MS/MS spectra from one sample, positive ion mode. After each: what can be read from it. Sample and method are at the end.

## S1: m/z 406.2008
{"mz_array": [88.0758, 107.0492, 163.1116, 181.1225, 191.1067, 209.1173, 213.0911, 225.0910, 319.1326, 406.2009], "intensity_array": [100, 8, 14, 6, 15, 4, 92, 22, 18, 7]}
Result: Likely formula C25H27NO4 ([M+H]+, ion C25H28NO4+). (p = 0.85). Retention 353 s.
Peak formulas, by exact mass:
  406.2009 = precursor
  319.1326 = C21H19O3+ (C4H9NO lost)
  225.0910 = C15H13O2+
  213.0911 = C14H13O2+
  209.1173 = C12H17O3+
  191.1067 = C12H15O2+
  181.1225 = C11H17O2+
  163.1116 = C11H15O+
  107.0492 = C7H7O+
  88.0758 = C4H10NO+

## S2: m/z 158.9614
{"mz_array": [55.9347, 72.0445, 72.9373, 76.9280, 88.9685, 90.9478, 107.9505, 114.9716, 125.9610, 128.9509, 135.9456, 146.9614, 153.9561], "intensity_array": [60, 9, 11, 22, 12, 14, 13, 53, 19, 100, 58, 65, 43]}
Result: Reads as inorganic or metal-containing ion. (p = 0.80). Retention 357 s.

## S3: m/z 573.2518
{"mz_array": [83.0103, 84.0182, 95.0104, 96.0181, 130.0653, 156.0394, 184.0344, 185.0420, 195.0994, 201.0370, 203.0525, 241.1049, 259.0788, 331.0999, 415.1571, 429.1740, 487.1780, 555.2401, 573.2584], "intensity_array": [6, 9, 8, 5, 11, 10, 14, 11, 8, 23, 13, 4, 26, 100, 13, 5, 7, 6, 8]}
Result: Likely formula C25H42O13 ([M+Na]+, ion C25H42NaO13+). (p = 0.84). Retention 359 s.
Peak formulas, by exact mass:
  573.2584 = precursor
  555.2401 = C25H40NaO12+ (H2O lost)
  487.1780 = C20H32NaO12+ (C5H10O lost)
  429.1740 = C18H30NaO10+
  415.1571 = C17H28NaO10+
  331.0999 = C12H20NaO9+
  259.0788 = C9H16NaO7+
  241.1049 = C10H18NaO5+
  203.0525 = C6H12NaO6+
  201.0370 = C6H10NaO6+
  195.0994 = C9H16NaO3+
  185.0420 = C6H10NaO5+
  95.0104 = C3H4NaO2+
  83.0103 = C2H4NaO2+

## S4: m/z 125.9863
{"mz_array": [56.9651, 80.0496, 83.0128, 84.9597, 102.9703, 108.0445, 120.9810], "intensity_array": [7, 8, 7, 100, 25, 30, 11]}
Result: Reads as calcium adduct ion (CaC3H4NO2+). (p = 0.65). Retention 360 s.

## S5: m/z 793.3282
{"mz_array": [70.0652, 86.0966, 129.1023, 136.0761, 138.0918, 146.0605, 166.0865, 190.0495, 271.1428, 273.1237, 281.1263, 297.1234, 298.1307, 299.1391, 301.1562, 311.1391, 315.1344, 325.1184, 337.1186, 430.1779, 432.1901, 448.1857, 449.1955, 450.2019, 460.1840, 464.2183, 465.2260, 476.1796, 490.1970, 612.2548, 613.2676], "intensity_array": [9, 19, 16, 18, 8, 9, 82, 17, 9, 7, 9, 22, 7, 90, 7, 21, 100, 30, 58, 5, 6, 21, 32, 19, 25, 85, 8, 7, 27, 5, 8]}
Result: [M+H]+ of C40H48N4O13; a weak lead is Bn-NCC-2, C=CC1=C(C)C(Cc2[nH]c(C3c4[nH]c(Cc5[nH]c(C=O)c(C)c5CCOC5OC(CO)C(O)C(O)C5O)c(C)c4C(=O)C3C(=O)O)c(CCC(=O)O)c2C)NC1=O or something close to it. (p = 0.51). Retention 362 s.
Peak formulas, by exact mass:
  612.2548 = C31H38N3O10+
  490.1970 = C27H28N3O6+
  464.2183 = C26H30N3O5+
  460.1840 = C23H28N2O8+•
  450.2019 = C25H28N3O5+
  449.1955 = C27H29O6+
  448.1857 = C25H26N3O5+
  337.1186 = C19H17N2O4+
  325.1184 = C18H17N2O4+
  315.1344 = C17H19N2O4+
  311.1391 = C18H19N2O3+
  299.1391 = C17H19N2O3+
  297.1234 = C17H17N2O3+
  273.1237 = C15H17N2O3+
  190.0495 = C10H8NO3+
  166.0865 = C9H12NO2+
  146.0605 = C9H8NO+
  138.0918 = C8H12NO+
  136.0761 = C8H10NO+
  129.1023 = C6H13N2O+
  86.0966 = C5H12N+
  70.0652 = C4H8N+
Candidates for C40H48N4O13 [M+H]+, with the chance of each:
  Bn-NCC-2, C=CC1=C(C)C(Cc2[nH]c(C3c4[nH]c(Cc5[nH]c(C=O)c(C)c5CCOC5OC(CO)C(O)C(O)C5O)c(C)c4C(=O)C3C(=O)O)c(CCC(=O)O)c2C)NC1=O (0.25)
  other (0.75)

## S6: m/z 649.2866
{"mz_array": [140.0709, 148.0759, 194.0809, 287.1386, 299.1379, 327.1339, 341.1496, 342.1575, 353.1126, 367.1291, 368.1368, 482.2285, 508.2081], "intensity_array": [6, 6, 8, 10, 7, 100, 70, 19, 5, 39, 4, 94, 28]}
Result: Tentative formulas, best first: C34H41N4O9+ (95% of fragment height). By mass alone: 140.0709 C7H10NO2+. Retention 364 s.

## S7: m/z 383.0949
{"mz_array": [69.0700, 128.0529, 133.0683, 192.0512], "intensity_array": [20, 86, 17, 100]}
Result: The ion at 192.0512 would be the monomer if this is a proton-bound dimer. By mass alone: 69.0700 C5H9+. Retention 366 s.

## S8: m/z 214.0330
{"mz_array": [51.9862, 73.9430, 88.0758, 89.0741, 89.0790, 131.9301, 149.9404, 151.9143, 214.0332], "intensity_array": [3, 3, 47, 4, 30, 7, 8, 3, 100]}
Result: [M+Na]+ of C7H13NOS2, probably 1-isothiocyanato-5-(methylsulfinyl)pentane, C[S+]([O-])CCCCCN=C=S. This ion alone may not settle the call. (p = 0.73). Retention 367 s.
Peak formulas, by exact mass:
  214.0332 = precursor
  88.0758 = C4H10NO+

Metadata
Source: Arabidopsis thaliana
MS platform: Q Exactive
Sample: genotype: tt4-2 mutant expressing kava CHS
Title: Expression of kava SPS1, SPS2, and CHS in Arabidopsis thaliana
